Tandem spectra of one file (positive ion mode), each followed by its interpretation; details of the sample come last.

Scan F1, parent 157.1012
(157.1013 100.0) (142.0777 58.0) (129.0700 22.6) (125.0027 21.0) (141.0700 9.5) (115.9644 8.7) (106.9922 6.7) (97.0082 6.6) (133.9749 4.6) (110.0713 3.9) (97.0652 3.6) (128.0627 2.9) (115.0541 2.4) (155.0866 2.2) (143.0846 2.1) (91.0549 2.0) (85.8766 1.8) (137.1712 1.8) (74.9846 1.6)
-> Mass differences fit C2H4 to 129.0700. Composition C12H13+; not identified further. This scan alone may not settle the call. (p = 0.98). Eluted at 241 s.

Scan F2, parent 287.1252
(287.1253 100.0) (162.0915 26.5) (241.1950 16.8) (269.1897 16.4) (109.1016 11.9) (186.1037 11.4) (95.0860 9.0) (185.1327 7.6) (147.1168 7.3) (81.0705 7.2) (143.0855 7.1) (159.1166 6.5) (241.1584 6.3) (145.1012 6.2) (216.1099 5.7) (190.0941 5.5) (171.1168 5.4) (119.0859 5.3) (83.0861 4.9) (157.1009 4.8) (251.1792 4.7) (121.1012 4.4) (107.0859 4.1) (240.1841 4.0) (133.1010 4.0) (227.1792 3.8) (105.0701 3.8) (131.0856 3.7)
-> Peaks explained: 185.1327 C14H17+, 109.1016 C8H13+, 95.0860 C7H11+. C15H20NaO4+; most likely C15H20O4 as [M+Na]+. No structure assigned. (p = 0.74). Eluted at 240 s.

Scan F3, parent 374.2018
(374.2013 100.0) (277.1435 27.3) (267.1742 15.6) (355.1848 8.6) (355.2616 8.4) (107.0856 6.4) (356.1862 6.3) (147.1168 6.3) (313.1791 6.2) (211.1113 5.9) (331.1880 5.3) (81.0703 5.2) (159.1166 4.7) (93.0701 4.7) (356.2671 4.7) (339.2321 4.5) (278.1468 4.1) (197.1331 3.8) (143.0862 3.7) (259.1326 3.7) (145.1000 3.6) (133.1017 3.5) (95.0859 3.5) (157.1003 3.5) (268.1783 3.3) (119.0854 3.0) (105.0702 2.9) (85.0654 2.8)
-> Tentative composition C20H30NaO5+. What was isolated is the M+1 isotope of that ion. (p = 0.74). Eluted at 241 s.

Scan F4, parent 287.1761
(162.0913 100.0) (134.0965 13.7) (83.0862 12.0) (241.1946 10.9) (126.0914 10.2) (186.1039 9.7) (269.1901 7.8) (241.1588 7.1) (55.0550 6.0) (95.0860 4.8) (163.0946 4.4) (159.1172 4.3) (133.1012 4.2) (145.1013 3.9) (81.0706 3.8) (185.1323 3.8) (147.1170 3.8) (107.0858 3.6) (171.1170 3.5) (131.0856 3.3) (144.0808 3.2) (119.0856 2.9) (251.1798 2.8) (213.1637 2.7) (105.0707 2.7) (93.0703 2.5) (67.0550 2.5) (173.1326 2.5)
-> Low-mass fragments fit 134.0965 C9H12N+, 126.0914 C7H12NO+, 83.0862 C6H11+. Tentative formulas, best first: C17H23N2O2+, score 0.15. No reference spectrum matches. Eluted at 238 s.

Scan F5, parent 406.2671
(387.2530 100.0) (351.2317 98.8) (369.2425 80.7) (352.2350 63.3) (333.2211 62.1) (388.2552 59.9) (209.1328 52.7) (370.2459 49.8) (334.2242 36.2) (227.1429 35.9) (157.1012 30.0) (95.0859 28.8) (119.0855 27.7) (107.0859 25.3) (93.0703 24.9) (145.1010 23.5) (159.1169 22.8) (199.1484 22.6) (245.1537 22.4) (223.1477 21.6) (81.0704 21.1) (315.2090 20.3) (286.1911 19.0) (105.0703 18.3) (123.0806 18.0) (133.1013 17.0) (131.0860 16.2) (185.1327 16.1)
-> Mass differences fit 2 H2O to 370.2459. C24H37O5+; most likely C24H36O5 as [M+H]+. No structure assigned. Class: Steroids and steroid derivatives. What was isolated is the M+1 isotope of that ion. (p = 0.75). Eluted at 242 s.

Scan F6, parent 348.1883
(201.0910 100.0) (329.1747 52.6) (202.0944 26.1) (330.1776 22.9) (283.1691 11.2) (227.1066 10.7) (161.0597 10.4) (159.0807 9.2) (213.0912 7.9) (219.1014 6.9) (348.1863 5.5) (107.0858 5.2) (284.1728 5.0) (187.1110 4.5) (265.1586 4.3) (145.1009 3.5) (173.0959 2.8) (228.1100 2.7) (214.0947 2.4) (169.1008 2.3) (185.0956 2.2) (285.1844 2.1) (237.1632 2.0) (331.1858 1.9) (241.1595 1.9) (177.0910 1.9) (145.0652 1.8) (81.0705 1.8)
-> C20H27O5+; most likely C20H26O5 as [M+H]+. No structure assigned. Class: Prenol lipids. What was isolated is the M+1 isotope of that ion. (p = 0.88). Eluted at 239 s.

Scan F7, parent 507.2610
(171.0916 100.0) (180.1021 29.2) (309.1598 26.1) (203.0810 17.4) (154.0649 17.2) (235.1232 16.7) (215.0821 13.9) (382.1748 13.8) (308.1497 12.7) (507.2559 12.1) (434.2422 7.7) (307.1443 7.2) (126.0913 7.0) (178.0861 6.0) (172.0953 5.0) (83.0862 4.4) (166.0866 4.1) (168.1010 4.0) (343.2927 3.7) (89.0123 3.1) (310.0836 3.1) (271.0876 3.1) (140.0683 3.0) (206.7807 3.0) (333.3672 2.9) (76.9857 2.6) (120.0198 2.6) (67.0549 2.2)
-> Tentative composition C28H35N4O5+. (p = 0.54). Eluted at 240 s.

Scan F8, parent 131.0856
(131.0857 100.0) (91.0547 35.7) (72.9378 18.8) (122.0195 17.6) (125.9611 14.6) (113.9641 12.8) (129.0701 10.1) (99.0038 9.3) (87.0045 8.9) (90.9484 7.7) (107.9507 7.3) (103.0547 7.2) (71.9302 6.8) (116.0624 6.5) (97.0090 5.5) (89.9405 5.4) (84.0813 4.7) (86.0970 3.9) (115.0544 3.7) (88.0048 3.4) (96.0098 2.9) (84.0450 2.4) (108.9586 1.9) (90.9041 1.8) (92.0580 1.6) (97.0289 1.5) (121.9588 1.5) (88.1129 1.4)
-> Mass differences fit C2H4 to 103.0547. Low-mass fragments fit 129.0701 C10H9+, 115.0544 C9H7+, 103.0547 C8H7+, 91.0547 C7H7+. Possible markers: 91.0547 (benzyl or tropylium). Formula: undetermined. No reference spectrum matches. Eluted at 238 s.

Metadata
Sample origin: Rattus norvegicus
MS platform: Q Exactive
Time: time point 2
Latitude and longitude as deposited: 42.06 N, 87.67 W
Treatment: prebiotic diet (GOS and polydextrose)
Material: feces
Method: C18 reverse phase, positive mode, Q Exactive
Strain: Sprague Dawley
Extract: methanol-water methanol-water (1:1)
Study: ONR Primary - Stool and Plasma
Accession: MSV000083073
